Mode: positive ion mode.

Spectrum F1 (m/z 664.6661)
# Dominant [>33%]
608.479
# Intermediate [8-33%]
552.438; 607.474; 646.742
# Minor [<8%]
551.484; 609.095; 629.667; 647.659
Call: Reads as inorganic or metal-containing ion. This scan alone may not settle the call. Eluted at 64.2 min.

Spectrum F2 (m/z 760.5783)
# Dominant [>33%]
184.001 [C3H7NO6P+]
# Minor [<8%]
619.652
Call: Likely the lipid PC 34:1 (C42H82NO8P, [M+H]+). Eluted at 64.3 min.

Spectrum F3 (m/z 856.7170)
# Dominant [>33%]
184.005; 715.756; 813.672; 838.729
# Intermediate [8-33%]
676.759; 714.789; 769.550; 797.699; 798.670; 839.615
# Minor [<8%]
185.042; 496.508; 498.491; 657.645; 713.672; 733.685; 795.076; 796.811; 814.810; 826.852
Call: Tentative composition C50H98NO9+. This scan alone may not settle the call. Eluted at 64.5 min.

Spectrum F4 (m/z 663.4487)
# Dominant [>33%]
495.264 [C30H40O4P+]; 551.326 [C34H48O4P+]
# Intermediate [8-33%]
439.202 [C26H32O4P+]; 607.389 [C38H56O4P+ (loss of C4H8)]
Call: [M+H]+ of C42H63O4P; probably Tris(2,4-di-tert-butylphenyl)phosphate, CC(C)(C)c1ccc(OP(=O)(Oc2ccc(C(C)(C)C)cc2C(C)(C)C)Oc2ccc(C(C)(C)C)cc2C(C)(C)C)c(C(C)(C)C)c1 or a near isomer. Class: Organic phosphoric acids and derivatives. Eluted at 64.5 min.
Candidates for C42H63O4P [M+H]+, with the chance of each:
  Tris(2,4-di-tert-butylphenyl)phosphate, CC(C)(C)c1ccc(OP(=O)(Oc2ccc(C(C)(C)C)cc2C(C)(C)C)Oc2ccc(C(C)(C)C)cc2C(C)(C)C)c(C(C)(C)C)c1 (0.40)
  tris(3,5-ditert-butylphenyl) phosphate, CC(C)(C)c1cc(OP(=O)(Oc2cc(C(C)(C)C)cc(C(C)(C)C)c2)Oc2cc(C(C)(C)C)cc(C(C)(C)C)c2)cc(C(C)(C)C)c1 (0.04)
  something else (0.56)

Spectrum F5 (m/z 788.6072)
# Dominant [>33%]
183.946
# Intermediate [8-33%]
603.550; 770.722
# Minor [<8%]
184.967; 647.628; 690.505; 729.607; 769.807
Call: Tentative composition C44H87NO8P+. This scan alone may not settle the call. Some main peaks are unassigned, so the spectrum may be mixed. Eluted at 64.6 min.

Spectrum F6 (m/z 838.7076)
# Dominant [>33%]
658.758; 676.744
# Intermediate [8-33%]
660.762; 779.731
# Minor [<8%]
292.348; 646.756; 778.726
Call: Composition C50H96NO8+; not identified further. This scan alone may not settle the call. Some main peaks are unassigned, so the spectrum may be mixed. Eluted at 64.6 min.

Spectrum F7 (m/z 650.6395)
# Dominant [>33%]
268.299 [C18H38N+]; 632.631 [C42H82NO2+ (loss of H2O)]
# Intermediate [8-33%]
264.268 [C18H34N+]; 265.271; 266.285; 284.294 [C18H38NO+]
# Minor [<8%]
95.085 [C7H11+]; 97.101 [C7H13+]; 109.101; 111.116; 252.268; 253.271; 282.278; 283.282; 286.310; 302.304 [C18H40NO2+]; 366.372; 614.622 [C42H80NO+ (loss of 2 H2O)]; 650.638 [C42H84NO3+ (precursor)]
Call: Tentatively the lipid Cer 42:1;O2 (C42H83NO3, [M+H]+). Eluted at 64.6 min.

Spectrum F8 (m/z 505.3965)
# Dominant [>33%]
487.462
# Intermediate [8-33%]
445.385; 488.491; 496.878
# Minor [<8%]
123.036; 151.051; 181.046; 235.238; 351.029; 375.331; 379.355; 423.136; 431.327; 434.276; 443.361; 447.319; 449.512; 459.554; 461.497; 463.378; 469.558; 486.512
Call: Tentative composition C30H53N2O4+. This scan alone may not settle the call. Eluted at 64.7 min.

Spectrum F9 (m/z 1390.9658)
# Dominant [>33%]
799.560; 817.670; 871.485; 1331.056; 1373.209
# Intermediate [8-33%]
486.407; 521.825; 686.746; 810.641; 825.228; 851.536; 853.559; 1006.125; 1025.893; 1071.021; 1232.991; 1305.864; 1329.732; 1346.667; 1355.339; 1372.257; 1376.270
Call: Tentative composition C75H142NO17P2+. Eluted at 64.8 min.

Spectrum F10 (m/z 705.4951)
# Dominant [>33%]
327.077 [C18H16O4P+]; 453.218 [C27H34O4P+]; 579.358 [C36H52O4P+]
# Intermediate [8-33%]
184.073; 328.081; 454.221; 580.361; 705.498 [C45H70O4P+ (precursor)]
Call: Tentative composition C45H70O4P+. Eluted at 64.8 min.
Candidates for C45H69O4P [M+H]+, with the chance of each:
  tris(2-nonylphenyl) phosphate, CCCCCCCCCc1ccccc1OP(=O)(Oc1ccccc1CCCCCCCCC)Oc1ccccc1CCCCCCCCC (0.09)
  tris[2-(7-methyloctyl)phenyl] phosphate, CC(C)CCCCCCc1ccccc1OP(=O)(Oc1ccccc1CCCCCCC(C)C)Oc1ccccc1CCCCCCC(C)C (0.07)
  tris(4-nonylphenyl) phosphate, CCCCCCCCCc1ccc(OP(=O)(Oc2ccc(CCCCCCCCC)cc2)Oc2ccc(CCCCCCCCC)cc2)cc1 (0.07)
  CCCCCCC(C)(C)c1ccc(OP(=O)(Oc2ccc(C(C)(C)CCCCCC)cc2)Oc2ccc(C(C)(C)CCCCCC)cc2)cc1 (in silico) (0.04)
  something else (0.73)

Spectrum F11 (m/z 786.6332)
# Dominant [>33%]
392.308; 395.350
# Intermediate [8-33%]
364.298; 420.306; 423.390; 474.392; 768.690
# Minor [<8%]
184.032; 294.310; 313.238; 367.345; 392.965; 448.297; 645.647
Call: Composition C45H89NO7P+; not identified further. This scan alone may not settle the call. Eluted at 64.9 min.

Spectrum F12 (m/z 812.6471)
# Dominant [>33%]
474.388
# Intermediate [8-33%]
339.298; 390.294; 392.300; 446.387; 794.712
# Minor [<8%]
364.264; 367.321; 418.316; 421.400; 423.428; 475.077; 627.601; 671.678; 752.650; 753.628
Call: Tentative composition C47H91NO7P+. Eluted at 65.0 min.

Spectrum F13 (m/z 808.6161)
# Dominant [>33%]
120.966; 164.008; 184.073 [C5H15NO4P+]; 307.299 [C21H39O+]
# Intermediate [8-33%]
93.069 [C7H9+]; 95.085 [C7H11+]; 97.064 [C6H9O+]; 97.101 [C7H13+]; 107.085 [C8H11+]; 109.101 [C8H13+]; 121.101 [C9H13+]; 135.116 [C10H15+]; 145.997; 146.981; 176.992; 445.268; 497.299 [C27H46O6P+]; 667.599 [C45H79O3+]; 765.574 [C45H82O7P+ (loss of C2H5N)]
# Minor [<8%]
149.132 [C11H17+]; 363.361 [C25H47O+]; 645.615 [C43H81O3+]
Call: Tentative composition C47H87NO7P+. Class: Glycerophospholipids. Eluted at 65.1 min.

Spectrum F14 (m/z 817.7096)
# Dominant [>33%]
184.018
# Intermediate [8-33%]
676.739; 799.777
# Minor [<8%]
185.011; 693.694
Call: Tentative composition C47H98N2O6P+. This scan alone may not settle the call. Eluted at 65.1 min.

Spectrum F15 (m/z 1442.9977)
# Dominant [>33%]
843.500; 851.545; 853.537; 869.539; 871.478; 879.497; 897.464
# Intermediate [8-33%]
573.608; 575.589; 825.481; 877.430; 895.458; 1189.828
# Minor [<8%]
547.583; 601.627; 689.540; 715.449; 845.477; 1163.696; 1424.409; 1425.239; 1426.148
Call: Tentative composition C79H146NO17P2+. Some main peaks are unassigned, so the spectrum may be mixed. Eluted at 65.1 min.

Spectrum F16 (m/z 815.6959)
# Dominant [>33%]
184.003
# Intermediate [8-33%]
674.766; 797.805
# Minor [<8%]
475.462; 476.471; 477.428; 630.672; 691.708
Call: Tentative composition C47H96N2O6P+. This scan alone may not settle the call. Eluted at 65.2 min.

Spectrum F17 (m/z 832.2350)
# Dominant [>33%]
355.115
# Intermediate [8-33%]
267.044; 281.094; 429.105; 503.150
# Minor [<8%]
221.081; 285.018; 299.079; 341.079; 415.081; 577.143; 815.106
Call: Reads as siloxane background ion. This scan alone may not settle the call. Eluted at 65.2 min.

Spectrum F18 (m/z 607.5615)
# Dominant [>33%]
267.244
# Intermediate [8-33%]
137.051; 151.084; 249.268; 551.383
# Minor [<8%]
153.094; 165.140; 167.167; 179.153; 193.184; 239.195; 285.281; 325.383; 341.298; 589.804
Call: Tentative composition C39H75O4+. This scan alone may not settle the call. Eluted at 65.2 min.

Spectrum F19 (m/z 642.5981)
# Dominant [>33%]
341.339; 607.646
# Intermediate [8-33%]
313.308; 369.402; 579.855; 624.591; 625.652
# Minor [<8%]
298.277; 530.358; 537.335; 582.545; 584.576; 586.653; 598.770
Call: Tentative composition C39H80NO5+. This scan alone may not settle the call. Eluted at 65.2 min.

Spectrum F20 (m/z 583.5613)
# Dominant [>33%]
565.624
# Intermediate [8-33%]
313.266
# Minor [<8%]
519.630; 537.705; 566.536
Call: Tentative composition C37H75O4+. This scan alone may not settle the call. Some main peaks are unassigned, so the spectrum may be mixed. Eluted at 65.3 min.

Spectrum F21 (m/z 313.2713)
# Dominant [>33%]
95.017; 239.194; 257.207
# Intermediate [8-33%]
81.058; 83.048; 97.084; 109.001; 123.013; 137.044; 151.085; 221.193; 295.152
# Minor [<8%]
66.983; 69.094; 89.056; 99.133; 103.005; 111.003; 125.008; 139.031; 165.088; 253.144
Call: Tentative composition C19H37O3+. This scan alone may not settle the call. Some main peaks are unassigned, so the spectrum may be mixed. Eluted at 65.4 min.

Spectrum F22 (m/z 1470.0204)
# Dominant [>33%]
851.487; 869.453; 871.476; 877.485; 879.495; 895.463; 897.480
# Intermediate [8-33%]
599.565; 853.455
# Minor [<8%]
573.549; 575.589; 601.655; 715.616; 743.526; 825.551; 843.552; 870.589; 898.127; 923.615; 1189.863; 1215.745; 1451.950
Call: Tentative composition C81H148NO17P2+. What was isolated is the M+1 isotope of that ion. Eluted at 65.4 min.

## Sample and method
Sample origin: Homo sapiens
Mass spectrometer: LTQ Orbitrap Velos
Treatment: MERS-CoV delta35 mutant infection
Material: Calu-3 2B4 cells
Time: 0 hours
Method: lipidomics, positive mode
Study: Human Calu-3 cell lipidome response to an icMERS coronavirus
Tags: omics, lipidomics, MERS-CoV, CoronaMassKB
